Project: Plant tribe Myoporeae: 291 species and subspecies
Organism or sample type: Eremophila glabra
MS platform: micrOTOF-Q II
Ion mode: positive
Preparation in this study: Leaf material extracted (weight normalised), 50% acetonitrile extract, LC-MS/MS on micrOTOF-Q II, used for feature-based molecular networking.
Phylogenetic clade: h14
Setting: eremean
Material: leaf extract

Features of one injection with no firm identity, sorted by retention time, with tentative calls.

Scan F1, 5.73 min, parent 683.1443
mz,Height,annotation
331.0826,100,C17H15O7+
332.0884,20,
507.1164,15,
508.1283,3,
683.1490,32,precursor
The ion is C29H31O19+. This scan alone may not settle the call.

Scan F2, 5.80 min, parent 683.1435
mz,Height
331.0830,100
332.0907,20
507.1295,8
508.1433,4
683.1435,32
The ion is C29H31O19+. Likely class: Flavonoids. This scan alone may not settle the call.

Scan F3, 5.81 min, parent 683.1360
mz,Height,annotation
331.0818,100,C17H15O7+
332.0852,12,
332.1815,3,
507.1344,9,
The ion is C29H31O19+. This scan alone may not settle the call.

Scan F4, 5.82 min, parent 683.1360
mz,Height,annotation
331.0832,100,
332.0839,16,
333.0909,4,C24H13O2+
507.1092,9,C23H23O13+
508.1285,3,
683.1453,38,precursor
Tentative composition C29H31O19+. Likely class: Flavonoids. This scan alone may not settle the call.

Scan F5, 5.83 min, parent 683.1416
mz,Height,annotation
331.0818,100,C17H15O7+
332.0840,15,
507.1136,9,C23H23O13+
508.1198,7,
683.1506,40,precursor
Tentative composition C29H31O19+.

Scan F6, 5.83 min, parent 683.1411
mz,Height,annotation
331.0819,100,C17H15O7+
332.0849,17,
507.1147,10,C23H23O13+
683.1482,42,precursor
Tentative composition C29H31O19+. This scan alone may not settle the call.

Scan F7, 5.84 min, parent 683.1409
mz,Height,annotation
331.0817,100,C17H15O7+
332.0880,14,
507.1142,10,C23H23O13+
508.1098,4,
683.1459,35,precursor
The ion is C29H31O19+. This scan alone may not settle the call.

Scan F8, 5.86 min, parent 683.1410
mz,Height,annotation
331.0814,100,C17H15O7+
332.0878,17,
507.1152,11,C23H23O13+
683.1426,41,precursor
Tentative composition C29H31O19+. Likely class: Flavonoids. This scan alone may not settle the call.

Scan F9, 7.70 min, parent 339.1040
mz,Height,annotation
97.0310,4,
145.0276,26,C9H5O2+
163.0539,6,C13H7+
177.0529,100,C10H9O3+
177.1122,4,
178.0571,11,
178.1592,4,
196.0966,4,
Tentative composition C16H19O8+. Likely class: Cinnamic acids and derivatives.

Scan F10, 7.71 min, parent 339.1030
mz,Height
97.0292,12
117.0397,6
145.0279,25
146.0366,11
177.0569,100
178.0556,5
Tentative composition C16H19O8+. Some main peaks are unassigned, so the spectrum may be mixed.

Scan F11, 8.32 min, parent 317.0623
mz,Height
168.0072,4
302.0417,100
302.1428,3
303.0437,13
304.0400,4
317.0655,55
Tentative composition C16H13O7+. This scan alone may not settle the call.

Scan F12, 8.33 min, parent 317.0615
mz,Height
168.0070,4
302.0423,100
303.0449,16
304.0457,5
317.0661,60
Tentative composition C16H13O7+.

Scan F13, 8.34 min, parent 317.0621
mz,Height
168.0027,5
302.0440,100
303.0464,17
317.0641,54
The ion is C16H13O7+. This scan alone may not settle the call.

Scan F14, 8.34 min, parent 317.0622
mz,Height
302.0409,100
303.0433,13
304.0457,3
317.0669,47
Tentative composition C16H13O7+. This scan alone may not settle the call.

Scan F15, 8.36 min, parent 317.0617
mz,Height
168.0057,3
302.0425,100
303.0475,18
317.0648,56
The ion is C16H13O7+. Likely class: Flavonoids. This scan alone may not settle the call.
